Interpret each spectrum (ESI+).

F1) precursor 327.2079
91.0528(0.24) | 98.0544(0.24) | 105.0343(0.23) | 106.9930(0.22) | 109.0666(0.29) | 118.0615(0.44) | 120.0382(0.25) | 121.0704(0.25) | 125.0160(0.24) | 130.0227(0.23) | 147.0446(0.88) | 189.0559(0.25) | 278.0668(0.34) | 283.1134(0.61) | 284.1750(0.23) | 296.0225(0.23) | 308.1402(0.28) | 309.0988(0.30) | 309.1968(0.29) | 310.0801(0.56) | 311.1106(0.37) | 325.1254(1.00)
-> Best ion formula, uncertain: C20H27N2O2+. Much of the strong signal is not assigned to this ion. RT = 369 s

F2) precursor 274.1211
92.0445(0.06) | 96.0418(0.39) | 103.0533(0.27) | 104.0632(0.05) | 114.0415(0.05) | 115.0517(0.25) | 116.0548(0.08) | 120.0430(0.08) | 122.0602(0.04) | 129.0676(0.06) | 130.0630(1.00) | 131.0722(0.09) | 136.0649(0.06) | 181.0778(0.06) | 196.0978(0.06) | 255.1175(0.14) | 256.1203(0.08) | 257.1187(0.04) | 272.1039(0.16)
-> Best ion formula, uncertain: C14H16N3O3+. A better scan would help confirm this. (p = 0.70). RT = 370 s.
Fragment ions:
- m/z 196.0978 C10H14NO3+ loss of C4H2N2
- m/z 122.0602 C7H8NO+ loss of C7H8N2O2
- m/z 103.0533 C8H7+ loss of C6H9N3O3

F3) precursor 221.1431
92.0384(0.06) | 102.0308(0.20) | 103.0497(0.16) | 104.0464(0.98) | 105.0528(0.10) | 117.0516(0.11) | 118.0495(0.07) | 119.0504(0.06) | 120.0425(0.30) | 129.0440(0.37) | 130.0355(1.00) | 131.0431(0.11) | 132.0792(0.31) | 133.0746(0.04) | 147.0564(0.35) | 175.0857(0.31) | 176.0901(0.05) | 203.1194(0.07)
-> Not annotated. RT = 374 s

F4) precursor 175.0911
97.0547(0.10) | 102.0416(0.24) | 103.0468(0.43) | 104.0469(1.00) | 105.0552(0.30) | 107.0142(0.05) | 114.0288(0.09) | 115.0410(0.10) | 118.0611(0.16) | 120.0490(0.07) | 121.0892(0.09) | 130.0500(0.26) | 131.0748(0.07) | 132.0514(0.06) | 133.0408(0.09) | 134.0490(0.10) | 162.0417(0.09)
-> No annotation. RT = 375 s

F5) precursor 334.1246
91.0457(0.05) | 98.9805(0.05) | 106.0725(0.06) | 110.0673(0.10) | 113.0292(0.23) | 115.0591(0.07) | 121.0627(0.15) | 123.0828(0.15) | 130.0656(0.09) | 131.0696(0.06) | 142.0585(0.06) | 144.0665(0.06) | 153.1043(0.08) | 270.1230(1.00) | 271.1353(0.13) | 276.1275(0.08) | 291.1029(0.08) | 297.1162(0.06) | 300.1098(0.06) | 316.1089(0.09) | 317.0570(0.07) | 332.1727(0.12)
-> By mass alone: 144.0665 C6H10NO3+, 130.0656 C9H8N+. RT = 378 s

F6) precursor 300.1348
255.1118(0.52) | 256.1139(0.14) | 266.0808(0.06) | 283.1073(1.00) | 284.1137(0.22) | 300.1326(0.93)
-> Ion C16H18N3O3+, likely [M+H]+ of C16H17N3O3; structure open. A better scan would help confirm this. (p = 0.75). RT = 380 s.
Fragment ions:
- m/z 300.1326 precursor
- m/z 284.1137 C16H16N2O3+•
- m/z 283.1073 C16H15N2O3+ loss of NH3
- m/z 255.1118 C15H15N2O2+ loss of CH3NO

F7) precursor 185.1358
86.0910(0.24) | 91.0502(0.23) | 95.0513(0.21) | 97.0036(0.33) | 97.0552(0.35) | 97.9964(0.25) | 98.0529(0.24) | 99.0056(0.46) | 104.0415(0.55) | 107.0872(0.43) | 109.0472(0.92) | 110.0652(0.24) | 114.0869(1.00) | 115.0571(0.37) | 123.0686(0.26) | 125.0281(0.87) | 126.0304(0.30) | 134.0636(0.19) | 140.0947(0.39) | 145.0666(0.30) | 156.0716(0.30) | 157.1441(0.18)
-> Neutral losses: C6H6 to 107.0872. RT = 381 s

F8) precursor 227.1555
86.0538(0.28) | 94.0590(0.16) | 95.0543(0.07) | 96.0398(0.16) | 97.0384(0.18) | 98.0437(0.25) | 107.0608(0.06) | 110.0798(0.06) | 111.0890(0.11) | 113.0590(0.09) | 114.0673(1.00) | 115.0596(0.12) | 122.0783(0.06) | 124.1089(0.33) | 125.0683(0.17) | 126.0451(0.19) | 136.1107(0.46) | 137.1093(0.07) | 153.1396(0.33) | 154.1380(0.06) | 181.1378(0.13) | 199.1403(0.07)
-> Best ion formula, uncertain: C15H19N2+. Much of the strong signal is not assigned to this ion. RT = 382 s

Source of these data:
Species: Bacillus velezensis
Mass spectrometer: micrOTOF-Q II
Study design: Marine bacterial isolates were grown in A1 liquid medium and extracted with ethyl acetate for molecular networking. The runs cover different isolates plus a medium control.
Preparation in this study: Cultivation in A1 liquid medium, ethyl acetate extraction, LC-MS on micrOTOF-Q II.
Medium: A1 liquid medium
Material: culture extract
Extract: ethyl acetate
Data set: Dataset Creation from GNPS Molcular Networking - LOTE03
